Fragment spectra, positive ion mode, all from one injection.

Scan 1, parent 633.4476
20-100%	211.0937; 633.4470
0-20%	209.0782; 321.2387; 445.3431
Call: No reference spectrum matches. Formula: undetermined. Retention time: 479 s.

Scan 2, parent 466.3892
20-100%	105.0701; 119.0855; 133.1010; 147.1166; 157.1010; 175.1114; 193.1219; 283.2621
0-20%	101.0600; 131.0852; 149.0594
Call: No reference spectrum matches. Formula: undetermined. Fragments with one fitting formula: 157.1010 C12H13+, 147.1166 C11H15+, 133.1010 C10H13+, 119.0855 C9H11+, 105.0701 C8H9+, 101.0600 C5H9O2+. Retention time: 480 s.

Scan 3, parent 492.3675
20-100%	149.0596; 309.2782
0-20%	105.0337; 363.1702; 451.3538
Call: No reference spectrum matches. Formula: undetermined. Retention time: 480 s.

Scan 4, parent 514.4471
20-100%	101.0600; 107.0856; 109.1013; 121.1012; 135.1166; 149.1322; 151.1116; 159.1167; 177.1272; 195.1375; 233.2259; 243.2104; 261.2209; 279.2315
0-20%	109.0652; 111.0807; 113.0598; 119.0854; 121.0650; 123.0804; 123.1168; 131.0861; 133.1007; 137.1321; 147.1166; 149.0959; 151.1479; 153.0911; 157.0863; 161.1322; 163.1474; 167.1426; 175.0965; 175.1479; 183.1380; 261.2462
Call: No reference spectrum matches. Formula: undetermined. Fragments with one fitting formula: 167.1426 C11H19O+, 163.1474 C12H19+, 159.1167 C12H15+, 153.0911 C9H13O2+, 151.1479 C11H19+, 151.1116 C10H15O+, 149.1322 C11H17+, 137.1321 C10H17+, 135.1166 C10H15+, 133.1007 C10H13+, 123.1168 C9H15+, 121.0650 C8H9O+, 119.0854 C9H11+, 113.0598 C6H9O2+, 111.0807 C7H11O+, 109.1013 C8H13+, 107.0856 C8H11+, 101.0600 C5H9O2+. Retention time: 481 s.

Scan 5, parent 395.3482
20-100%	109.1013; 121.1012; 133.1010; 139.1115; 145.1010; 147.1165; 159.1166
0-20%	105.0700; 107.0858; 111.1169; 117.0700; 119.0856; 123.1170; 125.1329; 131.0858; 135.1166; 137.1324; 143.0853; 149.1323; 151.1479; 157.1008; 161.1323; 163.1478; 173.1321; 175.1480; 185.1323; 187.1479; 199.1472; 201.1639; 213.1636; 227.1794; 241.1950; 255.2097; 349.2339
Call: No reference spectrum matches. Formula: undetermined. Fragments with one fitting formula: 173.1321 C13H17+, 163.1478 C12H19+, 161.1323 C12H17+, 159.1166 C12H15+, 157.1008 C12H13+, 151.1479 C11H19+, 149.1323 C11H17+, 147.1165 C11H15+, 145.1010 C11H13+, 139.1115 C9H15O+, 137.1324 C10H17+, 135.1166 C10H15+, 133.1010 C10H13+, 131.0858 C10H11+, 125.1329 C9H17+, 123.1170 C9H15+, 119.0856 C9H11+, 117.0700 C9H9+, 111.1169 C8H15+, 109.1013 C8H13+, 107.0858 C8H11+, 105.0700 C8H9+. Retention time: 481 s.

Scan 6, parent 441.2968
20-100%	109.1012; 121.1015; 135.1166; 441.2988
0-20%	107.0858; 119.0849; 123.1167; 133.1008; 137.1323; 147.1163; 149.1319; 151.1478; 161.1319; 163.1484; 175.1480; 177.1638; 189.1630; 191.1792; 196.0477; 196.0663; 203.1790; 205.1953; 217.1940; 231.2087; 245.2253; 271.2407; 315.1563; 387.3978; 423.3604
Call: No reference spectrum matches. Formula: undetermined. Fragments with one fitting formula: 163.1484 C12H19+, 161.1319 C12H17+, 151.1478 C11H19+, 149.1319 C11H17+, 147.1163 C11H15+, 137.1323 C10H17+, 135.1166 C10H15+, 133.1008 C10H13+, 123.1167 C9H15+, 119.0849 C9H11+, 109.1012 C8H13+, 107.0858 C8H11+. Retention time: 482 s.

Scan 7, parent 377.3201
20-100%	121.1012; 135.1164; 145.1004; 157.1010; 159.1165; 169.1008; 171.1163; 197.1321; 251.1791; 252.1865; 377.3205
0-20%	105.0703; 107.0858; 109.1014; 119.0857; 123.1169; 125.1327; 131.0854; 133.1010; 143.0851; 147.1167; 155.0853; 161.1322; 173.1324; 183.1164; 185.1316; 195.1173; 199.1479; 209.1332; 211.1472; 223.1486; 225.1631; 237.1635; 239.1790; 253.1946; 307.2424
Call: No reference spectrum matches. Formula: undetermined. Fragments with one fitting formula: 173.1324 C13H17+, 171.1163 C13H15+, 169.1008 C13H13+, 161.1322 C12H17+, 159.1165 C12H15+, 157.1010 C12H13+, 155.0853 C12H11+, 147.1167 C11H15+, 143.0851 C11H11+, 135.1164 C10H15+, 133.1010 C10H13+, 131.0854 C10H11+, 125.1327 C9H17+, 123.1169 C9H15+, 119.0857 C9H11+, 109.1014 C8H13+, 107.0858 C8H11+, 105.0703 C8H9+. Retention time: 483 s.

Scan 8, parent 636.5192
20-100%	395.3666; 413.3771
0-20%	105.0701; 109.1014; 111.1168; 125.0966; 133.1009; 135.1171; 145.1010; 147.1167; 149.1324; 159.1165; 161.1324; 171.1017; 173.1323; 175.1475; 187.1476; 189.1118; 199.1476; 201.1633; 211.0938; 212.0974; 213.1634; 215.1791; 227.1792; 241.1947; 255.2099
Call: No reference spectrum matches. Formula: undetermined. Fragments with one fitting formula: 173.1323 C13H17+, 161.1324 C12H17+, 159.1165 C12H15+, 147.1167 C11H15+, 145.1010 C11H13+, 133.1009 C10H13+, 105.0701 C8H9+. Retention time: 483 s.

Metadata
The study covers: Homo sapiens, Felis catus
MS platform: qExactive
Sample: method: C18 reversed phase, positive mode, QExactive, data-dependent MS/MS; extract: 70% methanol swab extract
Dataset: Fermentation Festival Samples GNPS
Repository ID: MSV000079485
